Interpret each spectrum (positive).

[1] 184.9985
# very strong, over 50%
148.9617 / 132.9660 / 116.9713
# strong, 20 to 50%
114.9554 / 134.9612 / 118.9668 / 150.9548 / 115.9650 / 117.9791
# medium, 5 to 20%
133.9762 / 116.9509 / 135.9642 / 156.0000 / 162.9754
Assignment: Reads as inorganic or metal-containing ion. Retention time: 835 s.

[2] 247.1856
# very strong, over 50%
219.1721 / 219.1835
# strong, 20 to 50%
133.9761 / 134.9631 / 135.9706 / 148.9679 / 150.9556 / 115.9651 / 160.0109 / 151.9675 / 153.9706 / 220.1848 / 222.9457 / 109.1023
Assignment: Unassigned. Retention time: 857 s.

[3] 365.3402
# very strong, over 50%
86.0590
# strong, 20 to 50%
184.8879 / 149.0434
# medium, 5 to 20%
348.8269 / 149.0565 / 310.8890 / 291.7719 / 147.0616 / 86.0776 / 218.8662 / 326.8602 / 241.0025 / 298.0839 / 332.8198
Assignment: Fragments with one fitting formula: 86.0590 C4H8NO+. Retention time: 861 s.

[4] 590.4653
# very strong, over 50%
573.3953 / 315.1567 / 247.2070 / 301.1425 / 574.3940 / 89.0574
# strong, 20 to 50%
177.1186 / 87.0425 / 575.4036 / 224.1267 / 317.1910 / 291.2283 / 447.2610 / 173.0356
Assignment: Fragments with one fitting formula: 87.0425 C4H7O2+. Retention time: 876 s.

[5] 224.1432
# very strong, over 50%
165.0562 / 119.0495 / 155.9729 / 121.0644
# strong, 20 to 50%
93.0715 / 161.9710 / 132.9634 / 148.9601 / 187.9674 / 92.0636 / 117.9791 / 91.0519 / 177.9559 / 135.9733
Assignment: Fragments with one fitting formula: 93.0715 C7H9+. Retention time: 879 s.

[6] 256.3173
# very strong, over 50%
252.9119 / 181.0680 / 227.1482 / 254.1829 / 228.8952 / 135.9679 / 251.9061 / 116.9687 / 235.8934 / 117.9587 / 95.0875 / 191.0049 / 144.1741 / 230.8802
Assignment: No confident match or formula. Retention time: 883 s.

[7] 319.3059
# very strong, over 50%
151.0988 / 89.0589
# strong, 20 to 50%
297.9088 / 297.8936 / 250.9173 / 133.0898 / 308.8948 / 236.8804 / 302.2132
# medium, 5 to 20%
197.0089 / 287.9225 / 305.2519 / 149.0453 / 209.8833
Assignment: Fragments with one fitting formula: 89.0589 C4H9O2+. Retention time: 895 s.

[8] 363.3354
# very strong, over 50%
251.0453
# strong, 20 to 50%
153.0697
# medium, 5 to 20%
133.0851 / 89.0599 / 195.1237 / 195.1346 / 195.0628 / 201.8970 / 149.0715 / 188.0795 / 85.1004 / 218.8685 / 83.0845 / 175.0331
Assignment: Fragments with one fitting formula: 89.0599 C4H9O2+, 85.1004 C6H13+, 83.0845 C6H11+. Retention time: 896 s.

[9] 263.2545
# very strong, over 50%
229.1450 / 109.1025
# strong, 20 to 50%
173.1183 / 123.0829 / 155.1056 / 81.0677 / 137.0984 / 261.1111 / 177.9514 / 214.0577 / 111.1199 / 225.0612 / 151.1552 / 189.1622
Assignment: Unknown. Retention time: 901 s.

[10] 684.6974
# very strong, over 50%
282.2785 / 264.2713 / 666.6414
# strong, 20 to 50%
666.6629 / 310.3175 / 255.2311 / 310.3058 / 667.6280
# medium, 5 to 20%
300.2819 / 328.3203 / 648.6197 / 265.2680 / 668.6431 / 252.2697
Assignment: No annotation. Retention time: 905 s.

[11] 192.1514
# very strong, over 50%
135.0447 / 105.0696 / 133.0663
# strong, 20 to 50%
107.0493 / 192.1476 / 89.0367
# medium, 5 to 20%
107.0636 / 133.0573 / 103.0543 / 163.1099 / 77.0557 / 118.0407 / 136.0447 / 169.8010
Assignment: Unknown. Retention time: 910 s.

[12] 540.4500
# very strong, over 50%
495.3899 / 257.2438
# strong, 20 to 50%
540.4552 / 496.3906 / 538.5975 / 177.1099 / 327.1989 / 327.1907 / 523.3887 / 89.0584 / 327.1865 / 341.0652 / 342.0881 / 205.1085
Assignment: Precursor loses C2H7N to 495.3899. Fragments with one fitting formula: 89.0584 C4H9O2+. Retention time: 915 s.

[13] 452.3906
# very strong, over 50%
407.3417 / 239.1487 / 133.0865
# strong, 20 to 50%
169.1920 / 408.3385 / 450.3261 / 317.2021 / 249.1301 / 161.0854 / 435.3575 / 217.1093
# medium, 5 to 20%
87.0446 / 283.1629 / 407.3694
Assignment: Precursor loses NH3 to 435.3575, CH3NO to 407.3694. Fragments with one fitting formula: 87.0446 C4H7O2+. Retention time: 919 s.

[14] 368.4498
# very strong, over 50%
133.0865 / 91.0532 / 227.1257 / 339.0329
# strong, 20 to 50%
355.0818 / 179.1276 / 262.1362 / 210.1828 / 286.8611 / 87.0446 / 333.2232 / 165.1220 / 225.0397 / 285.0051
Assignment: Fragments with one fitting formula: 165.1220 C6H17N2O3+, 87.0446 C4H7O2+. Retention time: 937 s.

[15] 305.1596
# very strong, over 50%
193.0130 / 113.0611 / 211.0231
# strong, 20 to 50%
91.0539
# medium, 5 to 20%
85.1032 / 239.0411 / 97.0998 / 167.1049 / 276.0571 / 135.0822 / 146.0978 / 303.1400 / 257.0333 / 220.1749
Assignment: Fragments with one fitting formula: 97.0998 C7H13+. Retention time: 938 s.

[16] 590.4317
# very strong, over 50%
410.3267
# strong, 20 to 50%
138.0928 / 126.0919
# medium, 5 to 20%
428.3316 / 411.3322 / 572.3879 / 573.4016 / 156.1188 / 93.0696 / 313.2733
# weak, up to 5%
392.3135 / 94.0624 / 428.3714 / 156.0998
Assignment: Precursor loses NH3 to 573.4016. Retention time: 950 s.

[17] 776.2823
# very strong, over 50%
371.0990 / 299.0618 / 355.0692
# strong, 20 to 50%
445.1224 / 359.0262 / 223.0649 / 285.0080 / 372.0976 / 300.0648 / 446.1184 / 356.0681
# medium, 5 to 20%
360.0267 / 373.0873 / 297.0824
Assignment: Reads as siloxane background ion. Retention time: 951 s.

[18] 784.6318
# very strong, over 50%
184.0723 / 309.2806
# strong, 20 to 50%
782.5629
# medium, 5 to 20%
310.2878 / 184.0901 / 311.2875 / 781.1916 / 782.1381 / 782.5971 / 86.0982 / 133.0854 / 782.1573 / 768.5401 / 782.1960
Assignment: Tentative composition C45H87NO7P+. Retention time: 953 s.
Peak assignments: 86.0982: C5H12N+; 184.0723: C5H15NO4P+; 309.2806: C20H37O2+

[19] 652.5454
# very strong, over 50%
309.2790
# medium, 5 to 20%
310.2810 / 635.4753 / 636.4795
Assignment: Tentative composition C35H74NO9+. Retention time: 954 s.
Peak assignments: 309.2790: C20H37O2+

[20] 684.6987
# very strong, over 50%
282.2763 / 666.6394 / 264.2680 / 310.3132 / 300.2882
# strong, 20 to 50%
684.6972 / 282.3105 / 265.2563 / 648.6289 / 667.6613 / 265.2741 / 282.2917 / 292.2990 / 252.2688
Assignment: No annotation. Retention time: 955 s.

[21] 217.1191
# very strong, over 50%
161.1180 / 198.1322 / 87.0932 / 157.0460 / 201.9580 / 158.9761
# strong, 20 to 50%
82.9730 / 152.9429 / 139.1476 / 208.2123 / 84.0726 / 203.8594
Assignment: Fragments with one fitting formula: 87.0932 C4H11N2+. Retention time: 967 s.

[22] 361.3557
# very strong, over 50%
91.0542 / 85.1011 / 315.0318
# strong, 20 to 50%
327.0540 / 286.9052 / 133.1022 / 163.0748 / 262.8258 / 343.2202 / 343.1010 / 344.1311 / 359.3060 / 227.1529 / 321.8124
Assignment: Fragments with one fitting formula: 85.1011 C6H13+. Retention time: 968 s.

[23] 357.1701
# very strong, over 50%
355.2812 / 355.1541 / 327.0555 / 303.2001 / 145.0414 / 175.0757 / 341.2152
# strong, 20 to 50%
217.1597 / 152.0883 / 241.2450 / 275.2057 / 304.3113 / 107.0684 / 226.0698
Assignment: No confident match or formula. Retention time: 974 s.

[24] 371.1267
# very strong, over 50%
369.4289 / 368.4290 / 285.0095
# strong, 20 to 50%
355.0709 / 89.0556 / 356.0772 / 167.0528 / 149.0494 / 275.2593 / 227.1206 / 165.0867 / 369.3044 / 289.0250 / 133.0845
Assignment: Unassigned. Retention time: 980 s.

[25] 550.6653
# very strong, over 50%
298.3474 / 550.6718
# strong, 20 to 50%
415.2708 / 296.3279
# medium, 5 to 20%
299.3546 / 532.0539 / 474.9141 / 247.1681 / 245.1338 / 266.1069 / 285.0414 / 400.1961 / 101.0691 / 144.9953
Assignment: Fragments with one fitting formula: 101.0691 C4H9N2O+. Retention time: 984 s.

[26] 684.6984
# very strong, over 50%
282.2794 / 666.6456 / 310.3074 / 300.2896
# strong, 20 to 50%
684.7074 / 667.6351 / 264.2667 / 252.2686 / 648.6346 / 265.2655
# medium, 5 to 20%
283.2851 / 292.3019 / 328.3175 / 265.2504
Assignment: Ranked ion formulas (unconfirmed): C43H90NO4+ (score 0.11, explains 73%). Retention time: 985 s.

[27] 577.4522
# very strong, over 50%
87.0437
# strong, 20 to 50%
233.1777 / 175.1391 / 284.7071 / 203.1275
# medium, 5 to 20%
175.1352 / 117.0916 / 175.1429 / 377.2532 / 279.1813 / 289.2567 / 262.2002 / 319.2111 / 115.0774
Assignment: Fragments with one fitting formula: 115.0774 C6H11O2+, 87.0437 C4H7O2+. Retention time: 987 s.

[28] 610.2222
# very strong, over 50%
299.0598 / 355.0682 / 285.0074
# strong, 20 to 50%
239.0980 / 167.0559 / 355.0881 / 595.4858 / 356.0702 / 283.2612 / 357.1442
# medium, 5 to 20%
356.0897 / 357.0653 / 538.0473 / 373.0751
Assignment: Ranked ion formulas (unconfirmed): C28H36NO14+ (score 0.13, explains 84%). Retention time: 989 s.

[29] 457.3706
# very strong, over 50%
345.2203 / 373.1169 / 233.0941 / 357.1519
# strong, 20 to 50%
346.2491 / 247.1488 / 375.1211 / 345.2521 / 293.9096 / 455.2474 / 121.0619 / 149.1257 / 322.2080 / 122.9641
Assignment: No confident match or formula. Retention time: 992 s.
